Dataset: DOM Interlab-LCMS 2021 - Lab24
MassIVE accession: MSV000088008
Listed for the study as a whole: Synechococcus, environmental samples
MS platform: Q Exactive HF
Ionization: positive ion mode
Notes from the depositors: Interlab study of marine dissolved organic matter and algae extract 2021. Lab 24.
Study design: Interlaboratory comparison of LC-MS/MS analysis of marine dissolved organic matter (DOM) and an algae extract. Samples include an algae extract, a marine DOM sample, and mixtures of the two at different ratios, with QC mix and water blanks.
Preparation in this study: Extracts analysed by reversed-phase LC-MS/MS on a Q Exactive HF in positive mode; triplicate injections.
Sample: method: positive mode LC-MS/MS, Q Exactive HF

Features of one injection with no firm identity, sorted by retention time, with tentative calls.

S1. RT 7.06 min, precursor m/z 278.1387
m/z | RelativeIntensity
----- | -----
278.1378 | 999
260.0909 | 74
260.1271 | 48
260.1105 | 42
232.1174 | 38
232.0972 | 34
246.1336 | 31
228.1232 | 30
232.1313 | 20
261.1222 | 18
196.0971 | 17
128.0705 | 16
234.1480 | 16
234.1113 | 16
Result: Ion C15H20NO4+, likely [M+H]+ of C15H19NO4; structure open.

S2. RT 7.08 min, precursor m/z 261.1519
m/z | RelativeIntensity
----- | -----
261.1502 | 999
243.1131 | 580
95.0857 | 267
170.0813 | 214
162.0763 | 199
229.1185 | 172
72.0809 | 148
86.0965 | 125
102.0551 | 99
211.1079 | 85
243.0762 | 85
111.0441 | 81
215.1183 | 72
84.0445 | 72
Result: Small ions: 95.0857 C7H11+, 72.0809 C4H10N+.

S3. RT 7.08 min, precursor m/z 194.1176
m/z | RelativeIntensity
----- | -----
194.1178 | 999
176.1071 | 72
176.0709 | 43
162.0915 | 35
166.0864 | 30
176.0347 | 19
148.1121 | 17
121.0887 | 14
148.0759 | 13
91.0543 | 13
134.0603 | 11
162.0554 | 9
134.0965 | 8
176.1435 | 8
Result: Ion C11H16NO2+, likely [M+H]+ of C11H15NO2; structure open.
Assigned peaks: 194.1178 C11H16NO2+ precursor; 176.1071 C11H14NO+ loss of H2O; 166.0864 C9H12NO2+ loss of C2H4; 162.0915 C10H12NO+ loss of CH4O; 148.1121 C10H14N+ loss of CH2O2; 148.0759 C9H10NO+ loss of C2H6O; 134.0965 C9H12N+ loss of C2H4O2; 134.0603 C8H8NO+ loss of C3H8O; 121.0887 C8H11N+•; 91.0543 C7H7+

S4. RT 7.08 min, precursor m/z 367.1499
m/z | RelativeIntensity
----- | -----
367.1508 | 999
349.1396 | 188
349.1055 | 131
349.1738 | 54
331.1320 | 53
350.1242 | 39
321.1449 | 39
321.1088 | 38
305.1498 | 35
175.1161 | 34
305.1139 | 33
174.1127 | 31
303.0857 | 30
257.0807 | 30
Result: Best ion formula, uncertain: C17H23N2O7+.
Assigned peaks: 367.1508 C17H23N2O7+ precursor; 350.1242 C17H20NO7+ loss of NH3; 349.1396 C17H21N2O6+ loss of H2O; 321.1449 C16H21N2O5+ loss of CH2O2; 321.1088 C15H17N2O6+ loss of C2H6O; 305.1498 C16H21N2O4+ loss of CH2O3; 305.1139 C15H17N2O5+ loss of C2H6O2; 303.0857 C16H15O6+ loss of CH8N2O; 257.0807 C15H13O4+; 174.1127 C8H16NO3+

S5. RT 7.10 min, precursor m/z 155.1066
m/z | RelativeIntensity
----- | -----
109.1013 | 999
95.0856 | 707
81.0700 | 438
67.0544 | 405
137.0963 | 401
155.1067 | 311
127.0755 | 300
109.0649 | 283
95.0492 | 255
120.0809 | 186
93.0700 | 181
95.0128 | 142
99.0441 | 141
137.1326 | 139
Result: Neutral losses: H2O to 137.0963, C2H4 to 127.0755, CH2O2 to 109.1013, C2H4O2 to 95.0856. Small ions: 137.0963 C9H13O+, 127.0755 C7H11O2+, 109.1013 C8H13+, 109.0649 C7H9O+, 99.0441 C5H7O2+, 95.0856 C7H11+, 95.0492 C6H7O+, 93.0700 C7H9+, 81.0700 C6H9+, 67.0544 C5H7+.

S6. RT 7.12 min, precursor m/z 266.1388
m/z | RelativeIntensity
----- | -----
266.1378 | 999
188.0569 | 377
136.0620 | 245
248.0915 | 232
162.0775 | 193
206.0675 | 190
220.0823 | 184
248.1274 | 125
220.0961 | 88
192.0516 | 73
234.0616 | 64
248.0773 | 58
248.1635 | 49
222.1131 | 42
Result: Best ion formula, uncertain: C14H20NO4+. This spectrum alone may not be enough to confirm it.

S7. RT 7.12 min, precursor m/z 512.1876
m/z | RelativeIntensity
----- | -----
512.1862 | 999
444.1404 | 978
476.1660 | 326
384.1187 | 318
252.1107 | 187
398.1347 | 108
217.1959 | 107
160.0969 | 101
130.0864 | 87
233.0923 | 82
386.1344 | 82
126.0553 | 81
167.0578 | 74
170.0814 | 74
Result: Probably not a sample metabolite as such: calcium adduct ion, CaC18H36N2O12+.

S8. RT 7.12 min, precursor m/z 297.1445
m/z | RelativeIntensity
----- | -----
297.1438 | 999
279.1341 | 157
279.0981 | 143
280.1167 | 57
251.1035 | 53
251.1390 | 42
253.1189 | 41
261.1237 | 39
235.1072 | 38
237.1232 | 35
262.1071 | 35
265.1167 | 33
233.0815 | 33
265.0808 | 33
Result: Best ion formula, uncertain: C14H21N2O5+. Another ion of the same compound would help confirm this.
Assigned peaks: 297.1438 C14H21N2O5+ precursor; 279.1341 C14H19N2O4+ loss of H2O; 262.1071 C14H16NO4+ loss of H2O + NH3; 261.1237 C14H17N2O3+ loss of 2 H2O; 253.1189 C12H17N2O4+ loss of C2H4O; 251.1390 C13H19N2O3+ loss of CH2O2; 251.1035 C12H15N2O4+ loss of C2H6O; 237.1232 C12H17N2O3+ loss of C2H4O2; 235.1072 C12H15N2O3+ loss of C2H6O2; 233.0815 C13H13O4+ loss of CH8N2O

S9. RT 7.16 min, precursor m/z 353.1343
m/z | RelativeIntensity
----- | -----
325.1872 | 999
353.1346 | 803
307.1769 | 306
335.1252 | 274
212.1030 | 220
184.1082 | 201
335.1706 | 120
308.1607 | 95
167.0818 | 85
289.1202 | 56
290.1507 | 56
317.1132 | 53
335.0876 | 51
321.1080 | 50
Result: Best ion formula, uncertain: C16H21N2O7+. Another ion of the same compound would help confirm this.

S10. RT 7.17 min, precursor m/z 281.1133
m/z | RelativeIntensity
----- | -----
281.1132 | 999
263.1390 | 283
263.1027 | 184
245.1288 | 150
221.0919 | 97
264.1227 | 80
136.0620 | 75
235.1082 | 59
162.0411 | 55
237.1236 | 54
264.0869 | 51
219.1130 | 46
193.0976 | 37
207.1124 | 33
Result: Best ion formula, uncertain: C13H17N2O5+. This spectrum alone may not be enough to confirm it.

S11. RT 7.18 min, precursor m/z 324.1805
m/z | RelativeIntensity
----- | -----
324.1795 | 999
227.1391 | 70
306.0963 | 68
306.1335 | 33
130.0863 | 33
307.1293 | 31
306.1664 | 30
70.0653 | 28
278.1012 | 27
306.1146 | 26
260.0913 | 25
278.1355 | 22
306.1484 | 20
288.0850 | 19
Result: Small ions: 130.0863 C6H12NO2+, 70.0653 C4H8N+. Often a marker: 70.0653 (proline immonium); isomers are possible.

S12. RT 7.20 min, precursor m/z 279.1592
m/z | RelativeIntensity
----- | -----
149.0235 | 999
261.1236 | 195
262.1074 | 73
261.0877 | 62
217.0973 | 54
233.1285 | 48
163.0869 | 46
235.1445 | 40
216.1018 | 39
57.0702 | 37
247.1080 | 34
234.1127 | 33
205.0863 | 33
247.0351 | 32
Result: Tentatively Dibutyl phthalate, CCCCOC(=O)c1ccccc1C(=O)OCCCC or a related isomer (C16H22O4, [M+H]+). Likely class: Benzene and substituted derivatives.
Candidates for C16H22O4 [M+H]+, with the chance of each: Dibutyl phthalate, CCCCOC(=O)c1ccccc1C(=O)OCCCC 0.24; Octyl hydrogen phthalate, CCCCCCCCOC(=O)c1ccccc1C(=O)O 0.07; Butyl isobutyl phthalate, CCCCOC(=O)c1ccccc1C(=O)OCC(C)C 0.05; Diisobutyl phthalate, CC(C)COC(=O)c1ccccc1C(=O)OCC(C)C 0.04; none of these 0.60
Assigned peaks: 149.0235 C8H5O3+

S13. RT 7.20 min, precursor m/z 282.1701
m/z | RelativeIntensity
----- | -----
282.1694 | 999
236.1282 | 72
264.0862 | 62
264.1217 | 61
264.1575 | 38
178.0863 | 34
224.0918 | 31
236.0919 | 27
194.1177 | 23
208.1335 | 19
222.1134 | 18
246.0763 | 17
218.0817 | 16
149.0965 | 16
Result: Best ion formula, uncertain: C15H24NO4+.

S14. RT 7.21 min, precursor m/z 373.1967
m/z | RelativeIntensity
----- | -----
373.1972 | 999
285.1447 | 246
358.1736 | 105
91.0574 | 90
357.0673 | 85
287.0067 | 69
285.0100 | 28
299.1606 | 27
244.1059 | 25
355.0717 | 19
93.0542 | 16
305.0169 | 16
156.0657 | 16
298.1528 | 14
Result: Best ion formula, uncertain: C17H29N2O7+. Another ion of the same compound would help confirm this.
Assigned peaks: 373.1972 C17H29N2O7+ precursor; 358.1736 C16H26N2O7+•; 299.1606 C14H23N2O5+ loss of C3H6O2; 285.1447 C13H21N2O5+ loss of C4H8O2; 244.1059 C10H16N2O5+•; 156.0657 C7H10NO3+; 93.0542 C3H9O3+

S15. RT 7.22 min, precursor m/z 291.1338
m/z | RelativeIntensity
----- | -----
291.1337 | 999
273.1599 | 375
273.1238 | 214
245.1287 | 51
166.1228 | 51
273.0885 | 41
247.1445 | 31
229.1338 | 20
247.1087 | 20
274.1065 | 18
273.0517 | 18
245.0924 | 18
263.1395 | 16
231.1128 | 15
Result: The ion is C15H19N2O4+.

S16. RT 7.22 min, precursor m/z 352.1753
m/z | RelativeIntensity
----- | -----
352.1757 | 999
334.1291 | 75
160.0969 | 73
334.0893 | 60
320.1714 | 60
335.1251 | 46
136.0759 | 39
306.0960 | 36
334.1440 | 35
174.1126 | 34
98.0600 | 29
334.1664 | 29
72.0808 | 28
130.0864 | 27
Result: Best ion formula, uncertain: C18H26NO6+. This spectrum alone may not be enough to confirm it.
Assigned peaks: 352.1757 C18H26NO6+ precursor; 174.1126 C8H16NO3+; 160.0969 C7H14NO3+

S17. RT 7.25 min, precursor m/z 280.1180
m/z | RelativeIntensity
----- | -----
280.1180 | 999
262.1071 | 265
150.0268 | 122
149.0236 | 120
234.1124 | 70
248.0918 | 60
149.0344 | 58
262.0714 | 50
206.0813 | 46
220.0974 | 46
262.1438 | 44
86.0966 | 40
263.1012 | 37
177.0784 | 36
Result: Ion C14H18NO5+, likely [M+H]+ of C14H17NO5; structure open. A better scan would help confirm this.
Assigned peaks: 280.1180 C14H18NO5+ precursor; 262.1071 C14H16NO4+ loss of H2O; 248.0918 C13H14NO4+ loss of CH4O; 234.1124 C13H16NO3+ loss of CH2O2; 220.0974 C12H14NO3+ loss of C2H4O2; 206.0813 C11H12NO3+ loss of C3H6O2; 177.0784 C10H11NO2+•; 149.0236 C8H5O3+; 86.0966 C5H12N+

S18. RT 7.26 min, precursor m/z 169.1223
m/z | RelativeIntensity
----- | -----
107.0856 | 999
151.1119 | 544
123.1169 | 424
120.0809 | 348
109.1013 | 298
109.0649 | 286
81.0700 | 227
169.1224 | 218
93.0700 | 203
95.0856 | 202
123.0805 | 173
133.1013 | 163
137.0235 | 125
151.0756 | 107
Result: Neutral losses: H2O to 151.1119, CH2O2 to 123.1169, C2H6O to 123.0805, C2H4O2 to 109.1013. Tentative formulas, best first: C10H17O2+ (73% of fragment height). Assuming C10H17O2+: fragment formulas: 151.1119 C10H15O+, 133.1013 C10H13+, 123.1169 C9H15+, 123.0805 C8H11O+, 109.1013 C8H13+, 109.0649 C7H9O+, 107.0856 C8H11+, 95.0856 C7H11+, 93.0700 C7H9+, 81.0700 C6H9+.

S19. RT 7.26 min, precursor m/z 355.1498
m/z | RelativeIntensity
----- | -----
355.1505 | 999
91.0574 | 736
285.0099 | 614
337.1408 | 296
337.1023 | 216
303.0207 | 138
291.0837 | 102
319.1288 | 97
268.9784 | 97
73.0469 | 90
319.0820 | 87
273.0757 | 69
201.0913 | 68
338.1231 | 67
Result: The ion is C16H23N2O7+. Another ion of the same compound would help confirm this.

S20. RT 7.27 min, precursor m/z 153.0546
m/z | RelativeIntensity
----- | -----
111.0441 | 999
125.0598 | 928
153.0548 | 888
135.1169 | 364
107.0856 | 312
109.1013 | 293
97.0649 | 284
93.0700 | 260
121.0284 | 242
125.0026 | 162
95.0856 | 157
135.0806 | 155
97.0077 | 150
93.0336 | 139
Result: Ion C8H9O3+, likely [M+H]+ of C8H8O3; structure open.
Assigned peaks: 153.0548 C8H9O3+ precursor; 125.0598 C7H9O2+ loss of CO; 121.0284 C7H5O2+ loss of CH4O; 111.0441 C6H7O2+ loss of C2H2O; 97.0649 C6H9O+ loss of C2O2; 93.0336 C6H5O+ loss of C2H4O2

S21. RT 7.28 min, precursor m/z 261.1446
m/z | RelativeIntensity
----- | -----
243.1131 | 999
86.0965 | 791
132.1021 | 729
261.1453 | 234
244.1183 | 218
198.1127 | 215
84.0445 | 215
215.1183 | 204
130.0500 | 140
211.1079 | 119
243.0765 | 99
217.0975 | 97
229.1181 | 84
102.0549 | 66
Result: Ion C11H21N2O5+, likely [M+H]+ of C11H20N2O5; structure open. Likely class: Carboxylic acids and derivatives.
Candidates for C11H20N2O5 [M+H]+, with the chance of each: gamma-Glutamylleucine, CC(C)CC(NC(=O)CCC(N)C(=O)O)C(=O)O 0.30; gamma-Glu-Ile, CCC(C)C(NC(=O)CCC(N)C(=O)O)C(=O)O 0.11; none of these 0.59
Assigned peaks: 261.1453 C11H21N2O5+ precursor; 229.1181 C10H17N2O4+ loss of CH4O; 211.1079 C10H15N2O3+ loss of CH6O2; 198.1127 C10H16NO3+ loss of CH5NO2; 132.1021 C6H14NO2+; 130.0500 C5H8NO3+; 102.0549 C4H8NO2+; 86.0965 C5H12N+; 84.0445 C4H6NO+

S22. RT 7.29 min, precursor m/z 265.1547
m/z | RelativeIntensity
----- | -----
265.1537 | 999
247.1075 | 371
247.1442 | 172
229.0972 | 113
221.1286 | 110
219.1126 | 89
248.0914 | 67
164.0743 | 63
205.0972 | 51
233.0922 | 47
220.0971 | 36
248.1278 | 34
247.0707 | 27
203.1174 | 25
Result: The ion is C14H21N2O3+.

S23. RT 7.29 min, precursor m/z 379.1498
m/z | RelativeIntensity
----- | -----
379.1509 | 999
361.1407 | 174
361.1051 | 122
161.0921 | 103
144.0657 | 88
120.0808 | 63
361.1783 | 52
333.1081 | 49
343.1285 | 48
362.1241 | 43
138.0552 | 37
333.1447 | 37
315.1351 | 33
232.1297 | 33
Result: Best ion formula, uncertain: C18H23N2O7+.
Assigned peaks: 379.1509 C18H23N2O7+ precursor; 362.1241 C18H20NO7+ loss of NH3; 361.1407 C18H21N2O6+ loss of H2O; 343.1285 C18H19N2O5+ loss of 2 H2O; 333.1447 C17H21N2O5+ loss of CH2O2; 333.1081 C16H17N2O6+ loss of C2H6O; 315.1351 C17H19N2O4+ loss of CH2O2 + H2O; 161.0921 C6H13N2O3+; 144.0657 C6H10NO3+; 138.0552 C7H8NO2+; 120.0808 C8H10N+

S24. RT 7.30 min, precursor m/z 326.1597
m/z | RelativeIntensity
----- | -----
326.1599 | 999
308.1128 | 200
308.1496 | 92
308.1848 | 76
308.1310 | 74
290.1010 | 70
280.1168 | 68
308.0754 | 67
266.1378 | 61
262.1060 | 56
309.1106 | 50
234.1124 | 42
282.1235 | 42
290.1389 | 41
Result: Best ion formula, uncertain: C16H24NO6+.

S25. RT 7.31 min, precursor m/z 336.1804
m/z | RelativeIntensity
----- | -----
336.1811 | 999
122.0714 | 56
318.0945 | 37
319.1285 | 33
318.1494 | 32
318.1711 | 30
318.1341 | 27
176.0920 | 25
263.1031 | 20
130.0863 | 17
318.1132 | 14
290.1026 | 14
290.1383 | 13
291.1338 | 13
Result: Best ion formula, uncertain: C18H26NO5+. A better scan would help confirm this.

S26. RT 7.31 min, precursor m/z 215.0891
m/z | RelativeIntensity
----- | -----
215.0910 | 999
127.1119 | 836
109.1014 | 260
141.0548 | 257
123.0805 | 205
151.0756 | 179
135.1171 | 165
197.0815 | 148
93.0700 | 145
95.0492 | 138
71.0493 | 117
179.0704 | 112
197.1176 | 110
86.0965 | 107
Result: Small ions: 141.0548 C7H9O3+, 71.0493 C4H7O+.

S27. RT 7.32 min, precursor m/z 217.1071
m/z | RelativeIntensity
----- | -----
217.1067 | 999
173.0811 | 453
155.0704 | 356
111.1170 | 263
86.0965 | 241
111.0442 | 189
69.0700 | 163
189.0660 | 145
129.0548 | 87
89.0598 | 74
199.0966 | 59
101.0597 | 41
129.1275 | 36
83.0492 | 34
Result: Neutral losses: H2O to 199.0966. Small ions: 173.0811 C8H13O4+, 155.0704 C8H11O3+, 129.1275 C8H17O+, 129.0548 C6H9O3+, 111.1170 C8H15+, 111.0442 C6H7O2+, 101.0597 C5H9O2+, 89.0598 C4H9O2+, 86.0965 C5H12N+, 83.0492 C5H7O+, 69.0700 C5H9+. Often a marker: 89.0598 (polyethylene glycol unit), 86.0965 (leucine or isoleucine immonium); isomers are possible.

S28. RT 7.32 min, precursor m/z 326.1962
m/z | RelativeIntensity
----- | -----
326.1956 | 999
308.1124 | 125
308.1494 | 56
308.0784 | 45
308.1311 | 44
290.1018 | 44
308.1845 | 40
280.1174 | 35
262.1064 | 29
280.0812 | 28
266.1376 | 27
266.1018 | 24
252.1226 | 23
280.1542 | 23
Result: Neutral losses: C2H6O to 280.1542.

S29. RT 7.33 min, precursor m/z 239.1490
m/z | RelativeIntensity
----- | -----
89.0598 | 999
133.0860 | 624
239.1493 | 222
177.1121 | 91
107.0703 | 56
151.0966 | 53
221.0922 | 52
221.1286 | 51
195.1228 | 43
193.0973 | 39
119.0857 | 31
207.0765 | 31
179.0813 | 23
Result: Likely pentaethylene glycol, OCCOCCOCCOCCOCCO (C10H22O6, [M+H]+).
Candidates for C10H22O6 [M+H]+, with the chance of each: pentaethylene glycol, OCCOCCOCCOCCOCCO 0.88; none of these 0.12
Assigned peaks: 239.1493 C10H23O6+ precursor; 195.1228 C8H19O5+ loss of C2H4O; 177.1121 C8H17O4+ loss of C2H6O2; 151.0966 C6H15O4+ loss of C4H8O2; 133.0860 C6H13O3+; 107.0703 C4H11O3+; 89.0598 C4H9O2+
